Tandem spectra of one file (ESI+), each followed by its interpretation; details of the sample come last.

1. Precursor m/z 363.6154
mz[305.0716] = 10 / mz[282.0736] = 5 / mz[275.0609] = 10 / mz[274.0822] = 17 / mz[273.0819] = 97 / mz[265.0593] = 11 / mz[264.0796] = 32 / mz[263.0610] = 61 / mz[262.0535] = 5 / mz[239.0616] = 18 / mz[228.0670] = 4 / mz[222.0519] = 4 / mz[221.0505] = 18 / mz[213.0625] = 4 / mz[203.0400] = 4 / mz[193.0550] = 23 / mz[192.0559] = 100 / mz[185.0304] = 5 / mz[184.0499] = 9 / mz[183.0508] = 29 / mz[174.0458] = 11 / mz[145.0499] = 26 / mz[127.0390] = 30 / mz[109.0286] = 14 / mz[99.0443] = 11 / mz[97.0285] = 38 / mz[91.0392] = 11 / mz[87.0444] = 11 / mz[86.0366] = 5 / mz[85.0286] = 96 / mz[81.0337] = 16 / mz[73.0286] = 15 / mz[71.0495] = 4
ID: Small ions: 145.0499 C6H9O4+, 127.0390 C6H7O3+, 109.0286 C6H5O2+, 99.0443 C5H7O2+, 97.0285 C5H5O2+, 91.0392 C3H7O3+, 87.0444 C4H7O2+, 85.0286 C4H5O2+, 81.0337 C5H5O+, 73.0286 C3H5O2+. RT = 1.1 min

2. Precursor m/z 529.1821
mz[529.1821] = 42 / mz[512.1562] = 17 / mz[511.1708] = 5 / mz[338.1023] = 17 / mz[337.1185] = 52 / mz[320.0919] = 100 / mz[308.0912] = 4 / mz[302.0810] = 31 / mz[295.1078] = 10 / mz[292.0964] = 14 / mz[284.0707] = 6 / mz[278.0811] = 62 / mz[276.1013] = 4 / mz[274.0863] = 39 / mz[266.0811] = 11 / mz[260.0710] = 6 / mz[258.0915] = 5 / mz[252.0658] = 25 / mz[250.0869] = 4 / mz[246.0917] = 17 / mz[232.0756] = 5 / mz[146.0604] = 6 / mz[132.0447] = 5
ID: Mass differences fit NH3 to 512.1562. Tentative formulas, best first: C26H29N2O10+ (100% of fragment height). Top candidate: [M+H]+ of C26H28N2O10. Under C26H29N2O10+: peaks explained: 512.1562 C26H26NO10+, 511.1708 C26H27N2O9+, 338.1023 C19H16NO5+, 337.1185 C19H17N2O4+, 320.0919 C19H14NO4+, 308.0912 C18H14NO4+, 302.0810 C19H12NO3+, 295.1078 C17H15N2O3+, 292.0964 C18H14NO3+, 284.0707 C19H10NO2+, 278.0811 C17H12NO3+, 276.1013 C18H14NO2+, 274.0863 C18H12NO2+, 266.0811 C16H12NO3+, 260.0710 C17H10NO2+, 258.0915 C18H12NO+, 252.0658 C15H10NO3+, 250.0869 C16H12NO2+, 246.0917 C17H12NO+, 232.0756 C16H10NO+, 146.0604 C9H8NO+, 132.0447 C8H6NO+. RT = 1.3 min

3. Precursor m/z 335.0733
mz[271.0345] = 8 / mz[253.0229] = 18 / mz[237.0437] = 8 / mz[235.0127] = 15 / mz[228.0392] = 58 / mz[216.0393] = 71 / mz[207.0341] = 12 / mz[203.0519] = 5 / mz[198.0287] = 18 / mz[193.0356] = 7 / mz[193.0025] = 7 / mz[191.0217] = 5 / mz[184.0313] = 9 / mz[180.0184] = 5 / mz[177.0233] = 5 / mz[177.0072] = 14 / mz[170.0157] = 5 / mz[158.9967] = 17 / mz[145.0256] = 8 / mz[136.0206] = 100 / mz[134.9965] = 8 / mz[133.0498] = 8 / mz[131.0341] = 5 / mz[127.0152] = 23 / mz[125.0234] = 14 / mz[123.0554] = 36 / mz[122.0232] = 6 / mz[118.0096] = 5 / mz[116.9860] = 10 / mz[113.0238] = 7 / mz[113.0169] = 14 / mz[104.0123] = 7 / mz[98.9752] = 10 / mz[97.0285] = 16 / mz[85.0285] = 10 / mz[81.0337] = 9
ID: Small ions: 133.0498 C5H9O4+, 131.0341 C5H7O4+, 125.0234 C6H5O3+, 123.0554 C6H7N2O+, 113.0238 C5H5O3+, 97.0285 C5H5O2+, 85.0285 C4H5O2+, 81.0337 C5H5O+. RT = 1.5 min

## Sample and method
Species: Solanum lycopersicum
Instrument: Q Exactive
Preparation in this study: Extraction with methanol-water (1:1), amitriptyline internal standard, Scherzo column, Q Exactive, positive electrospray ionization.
Run details: method: Scherzo column, positive ESI, Q Exactive; time: 2 days post planting; extract: methanol-water (1:1); material: Seedling
Data set: Tomato Endophyte Positive Mode
Keywords: Tomato, Endophyte
Accession: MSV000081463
